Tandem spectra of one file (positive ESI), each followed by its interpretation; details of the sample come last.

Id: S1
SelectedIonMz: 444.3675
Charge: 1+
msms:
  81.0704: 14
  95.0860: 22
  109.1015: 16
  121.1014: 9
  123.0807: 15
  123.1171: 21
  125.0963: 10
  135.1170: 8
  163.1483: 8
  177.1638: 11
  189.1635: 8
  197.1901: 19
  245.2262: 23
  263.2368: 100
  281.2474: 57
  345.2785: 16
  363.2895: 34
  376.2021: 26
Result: Composition C25H50NO5+; not identified further. A better scan would help confirm this. Estimated probability 0.93. Retention 6.4 min.
Peaks:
  81.0704: C6H9+
  95.0860: C7H11+
  109.1015: C8H13+
  121.1014: C9H13+
  123.0807: C8H11O+
  123.1171: C9H15+
  125.0963: C8H13O+
  135.1170: C10H15+
  163.1483: C12H19+
  177.1638: C13H21+
  189.1635: C14H21+
  197.1901: C13H25O+
  281.2474: C18H33O2+
  345.2785: C23H37O2+ loss of C2H13NO3
  363.2895: C23H39O3+ loss of C2H11NO2

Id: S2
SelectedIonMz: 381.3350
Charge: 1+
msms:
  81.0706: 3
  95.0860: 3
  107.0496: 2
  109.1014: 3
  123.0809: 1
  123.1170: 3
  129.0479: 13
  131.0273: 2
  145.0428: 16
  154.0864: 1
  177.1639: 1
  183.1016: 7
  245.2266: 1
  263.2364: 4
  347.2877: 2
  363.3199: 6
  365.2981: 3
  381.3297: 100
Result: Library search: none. Formula: undetermined. Small ions: 123.1170 C9H15+, 123.0809 C8H11O+, 109.1014 C8H13+, 107.0496 C7H7O+, 95.0860 C7H11+, 81.0706 C6H9+. Retention 6.5 min.

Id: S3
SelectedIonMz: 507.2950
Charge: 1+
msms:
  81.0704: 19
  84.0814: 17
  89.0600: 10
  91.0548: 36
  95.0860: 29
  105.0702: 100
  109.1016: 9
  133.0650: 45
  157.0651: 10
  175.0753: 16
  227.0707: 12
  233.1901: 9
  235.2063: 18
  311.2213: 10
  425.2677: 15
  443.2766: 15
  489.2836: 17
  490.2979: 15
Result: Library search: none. Formula: undetermined. Losses from the precursor: H2O to 489.2836. Small ions: 109.1016 C8H13+, 105.0702 C8H9+, 95.0860 C7H11+, 91.0548 C7H7+, 89.0600 C4H9O2+, 84.0814 C5H10N+, 81.0704 C6H9+. Retention 6.5 min.

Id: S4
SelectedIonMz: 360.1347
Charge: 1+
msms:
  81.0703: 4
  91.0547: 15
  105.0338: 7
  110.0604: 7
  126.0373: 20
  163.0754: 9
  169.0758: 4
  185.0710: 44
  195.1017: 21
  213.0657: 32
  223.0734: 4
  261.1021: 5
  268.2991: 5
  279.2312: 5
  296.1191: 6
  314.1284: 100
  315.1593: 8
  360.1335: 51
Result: [M+H]+ of C21H17N3O3; best candidate, uncertain: O=C(NC(Cc1ccccc1)C(=O)O)c1nccc2c1[nH]c1ccccc12. Estimated probability 0.69. Retention 6.5 min.
Peaks:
  81.0703: C6H9+
  91.0547: C7H7+
  105.0338: C7H5O+
  110.0604: C6H8NO+
  163.0754: C10H11O2+
  185.0710: C11H9N2O+
  213.0657: C12H9N2O2+
  261.1021: C17H13N2O+ loss of C4H5NO2
  296.1191: C20H14N3+ loss of CH2O2 + H2O
  314.1284: C20H16N3O+ loss of CH2O2
  360.1335: C21H18N3O3+ (precursor)
Candidates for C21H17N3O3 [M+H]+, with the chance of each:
  0.69 O=C(NC(Cc1ccccc1)C(=O)O)c1nccc2c1[nH]c1ccccc12
  0.31 not listed

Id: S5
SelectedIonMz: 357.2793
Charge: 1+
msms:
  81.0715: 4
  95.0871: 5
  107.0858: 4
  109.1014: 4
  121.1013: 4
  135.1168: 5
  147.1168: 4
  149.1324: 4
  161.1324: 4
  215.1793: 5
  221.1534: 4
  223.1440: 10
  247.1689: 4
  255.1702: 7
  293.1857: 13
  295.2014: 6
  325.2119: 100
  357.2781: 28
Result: Best ion formula, uncertain: C24H37O2+. Much of the strong signal is not assigned to this ion. Retention 6.5 min.

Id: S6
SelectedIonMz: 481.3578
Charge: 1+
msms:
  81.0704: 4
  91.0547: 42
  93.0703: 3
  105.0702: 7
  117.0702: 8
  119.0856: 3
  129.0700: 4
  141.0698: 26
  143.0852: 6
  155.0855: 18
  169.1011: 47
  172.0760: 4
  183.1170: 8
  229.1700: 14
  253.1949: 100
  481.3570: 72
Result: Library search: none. Tentative formulas, best first: C34H45N2+ (92% of fragment height). Small ions: 169.1011 C13H13+, 155.0855 C12H11+, 143.0852 C11H11+, 141.0698 C11H9+, 117.0702 C9H9+, 105.0702 C8H9+, 91.0547 C7H7+. Retention 6.5 min.

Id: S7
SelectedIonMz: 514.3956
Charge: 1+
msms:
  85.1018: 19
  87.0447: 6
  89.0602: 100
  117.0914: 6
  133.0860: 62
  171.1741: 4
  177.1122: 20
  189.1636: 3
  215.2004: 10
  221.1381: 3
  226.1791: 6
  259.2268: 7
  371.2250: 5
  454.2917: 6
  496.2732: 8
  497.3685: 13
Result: [M+NH4]+ of C25H52O9; best candidate, uncertain: CCCCCCCCCOCCOCCOCCOCCOCCOCCOCCOCCO. Class: Organooxygen compounds. Estimated probability 0.63. Retention 6.5 min.
Peaks:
  85.1018: C6H13+
  87.0447: C4H7O2+
  89.0602: C4H9O2+
  117.0914: C6H13O2+
  133.0860: C6H13O3+
  177.1122: C8H17O4+
  215.2004: C13H27O2+
  226.1791: C13H24NO2+
  259.2268: C15H31O3+
  497.3685: C25H53O9+ loss of NH3
Candidates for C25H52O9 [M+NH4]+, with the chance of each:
  0.63 CCCCCCCCCOCCOCCOCCOCCOCCOCCOCCOCCO
  0.37 not listed

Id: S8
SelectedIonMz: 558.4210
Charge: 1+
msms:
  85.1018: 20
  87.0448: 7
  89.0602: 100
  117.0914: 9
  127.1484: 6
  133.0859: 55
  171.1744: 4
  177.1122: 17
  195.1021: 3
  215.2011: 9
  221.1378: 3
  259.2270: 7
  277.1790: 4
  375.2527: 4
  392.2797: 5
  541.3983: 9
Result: [M+NH4]+ of C27H56O10; best candidate, uncertain: CCCCCCCCCOCCOCCOCCOCCOCCOCCOCCOCCOCCO. Estimated probability 0.69. Retention 6.5 min.
Peaks:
  85.1018: C6H13+
  87.0448: C4H7O2+
  89.0602: C4H9O2+
  117.0914: C6H13O2+
  127.1484: C9H19+
  133.0859: C6H13O3+
  171.1744: C11H23O+
  177.1122: C8H17O4+
  215.2011: C13H27O2+
  259.2270: C15H31O3+
Candidates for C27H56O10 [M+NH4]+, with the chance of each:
  0.69 CCCCCCCCCOCCOCCOCCOCCOCCOCCOCCOCCOCCO
  0.31 not listed

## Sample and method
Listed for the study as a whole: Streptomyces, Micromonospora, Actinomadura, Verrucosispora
Acquired on: Q Exactive
Preparation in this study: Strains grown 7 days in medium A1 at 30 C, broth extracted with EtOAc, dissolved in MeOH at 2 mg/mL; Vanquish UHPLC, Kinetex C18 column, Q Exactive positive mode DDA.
Sample: material: bacterial culture crude extract; strain: PTE-028; extract: ethyl acetate; time: 7 days; method: Q Exactive, C18, positive mode; medium: medium A1
Study: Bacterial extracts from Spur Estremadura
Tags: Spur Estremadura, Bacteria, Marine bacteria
